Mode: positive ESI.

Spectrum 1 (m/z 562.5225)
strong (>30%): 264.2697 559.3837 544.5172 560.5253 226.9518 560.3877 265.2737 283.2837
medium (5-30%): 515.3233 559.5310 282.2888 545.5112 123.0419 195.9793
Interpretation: Ion formula C36H68NO3+; adduct and structure open. This scan alone may not settle the call. Much of the strong signal is not assigned to this ion. RT 9.4 min.

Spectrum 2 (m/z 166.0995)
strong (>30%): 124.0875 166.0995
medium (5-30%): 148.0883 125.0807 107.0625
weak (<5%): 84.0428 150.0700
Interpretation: Formula candidates: C6H17NO2P+ (38% of fragment height). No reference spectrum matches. RT 9.2 min.

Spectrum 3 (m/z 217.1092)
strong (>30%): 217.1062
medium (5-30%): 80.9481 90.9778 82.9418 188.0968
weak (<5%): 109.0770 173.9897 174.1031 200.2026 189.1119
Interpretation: Reads as inorganic or metal-containing ion. This scan alone may not settle the call. Estimated probability 0.52. RT 9.1 min.

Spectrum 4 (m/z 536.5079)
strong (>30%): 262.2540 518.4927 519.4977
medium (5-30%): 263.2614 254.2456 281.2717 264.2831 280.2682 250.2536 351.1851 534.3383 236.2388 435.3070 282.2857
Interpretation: Likely formula C34H65NO3 ([M+H]+, ion C34H66NO3+). This scan alone may not settle the call. Estimated probability 0.80. RT 9.3 min.
Peak assignments: 518.4927: C34H64NO2+ (loss of H2O); 262.2540: C18H32N+; 250.2536: C17H32N+; 236.2388: C16H30N+

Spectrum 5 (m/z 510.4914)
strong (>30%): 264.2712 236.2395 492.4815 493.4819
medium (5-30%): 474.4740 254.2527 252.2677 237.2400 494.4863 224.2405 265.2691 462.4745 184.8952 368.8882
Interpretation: Ion formula C32H64NO3+; adduct and structure open. This scan alone may not settle the call. RT 9.2 min.

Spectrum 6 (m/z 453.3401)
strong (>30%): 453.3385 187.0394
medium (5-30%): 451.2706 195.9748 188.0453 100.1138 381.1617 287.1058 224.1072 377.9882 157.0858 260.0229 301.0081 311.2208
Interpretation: Tentative composition C30H45O3+. This scan alone may not settle the call. Estimated probability 0.78. RT 9.1 min.
Peak assignments: 453.3385: C30H45O3+ precursor; 187.0394: C11H7O3+; 157.0858: C8H13O3+

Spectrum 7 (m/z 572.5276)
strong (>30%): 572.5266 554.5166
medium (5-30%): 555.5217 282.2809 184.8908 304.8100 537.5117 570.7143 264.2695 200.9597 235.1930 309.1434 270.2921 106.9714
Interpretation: Tentative composition C34H70NO5+. RT 9.1 min.

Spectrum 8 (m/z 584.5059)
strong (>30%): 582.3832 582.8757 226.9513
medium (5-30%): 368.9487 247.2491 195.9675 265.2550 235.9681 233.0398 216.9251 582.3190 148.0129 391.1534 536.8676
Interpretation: Ion formula C36H67NNaO3+; adduct and structure open. This ion alone may not settle the call. Much of the strong signal is not assigned to this ion. RT 9.4 min.

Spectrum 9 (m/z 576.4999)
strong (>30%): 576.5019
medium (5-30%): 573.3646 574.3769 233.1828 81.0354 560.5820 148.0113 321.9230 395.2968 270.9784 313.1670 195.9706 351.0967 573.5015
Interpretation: No confident formula. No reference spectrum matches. RT 9.4 min.

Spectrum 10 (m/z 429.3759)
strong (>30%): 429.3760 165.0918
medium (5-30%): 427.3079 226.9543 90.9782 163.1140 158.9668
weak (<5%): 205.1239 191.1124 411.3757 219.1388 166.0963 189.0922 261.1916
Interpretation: Ion formula C29H49O2+; adduct and structure open. This scan alone may not settle the call. RT 9.1 min.

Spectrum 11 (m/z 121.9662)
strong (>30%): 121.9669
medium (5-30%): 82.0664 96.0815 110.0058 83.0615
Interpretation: Reads as inorganic or metal-containing ion. This scan alone may not settle the call. Estimated probability 0.67. RT 9.4 min.

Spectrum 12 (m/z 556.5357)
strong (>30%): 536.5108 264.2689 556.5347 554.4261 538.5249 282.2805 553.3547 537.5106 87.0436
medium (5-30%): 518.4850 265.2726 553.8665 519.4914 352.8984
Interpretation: Mass differences fit H2O to 538.5249. Fragments with one fitting formula: 87.0436 C4H7O2+. No confident formula. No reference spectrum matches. RT 9.4 min.

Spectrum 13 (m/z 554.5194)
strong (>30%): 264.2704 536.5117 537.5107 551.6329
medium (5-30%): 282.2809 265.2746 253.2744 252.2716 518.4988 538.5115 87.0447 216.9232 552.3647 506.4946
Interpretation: Likely formula C34H67NO4 ([M+H]+, ion C34H68NO4+). This scan alone may not settle the call. Estimated probability 0.78. RT 9.4 min.
Peak assignments: 506.4946: C33H64NO2+ (loss of CH4O2); 282.2809: C18H36NO+; 264.2704: C18H34N+; 87.0447: C4H7O2+

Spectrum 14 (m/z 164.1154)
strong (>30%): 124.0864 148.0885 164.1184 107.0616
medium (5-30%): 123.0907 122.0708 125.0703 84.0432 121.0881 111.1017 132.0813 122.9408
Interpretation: Likely formula C9H13N3 ([M+H]+, ion C9H14N3+). Estimated probability 0.83. RT 9.0 min.
Peak assignments: 164.1184: C9H14N3+ precursor; 124.0864: C6H10N3+ (loss of C3H4); 123.0907: C7H11N2+ (loss of C2H3N); 122.0708: C6H8N3+ (loss of C3H6); 107.0616: C6H7N2+ (loss of C3H7N)

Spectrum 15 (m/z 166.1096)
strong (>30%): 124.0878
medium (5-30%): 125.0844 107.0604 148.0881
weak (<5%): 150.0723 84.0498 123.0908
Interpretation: No confident formula. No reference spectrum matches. RT 9.2 min.

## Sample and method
Organism or sample type: Homo sapiens
Mass spectrometer: impact
Sample: material: feces; time: day 6; clinical group: healthy; extract: ethanol-water (9:1); method: C18 reverse phase, ESI positive, Maxis Impact HD
Data set: Malawi Legume Study
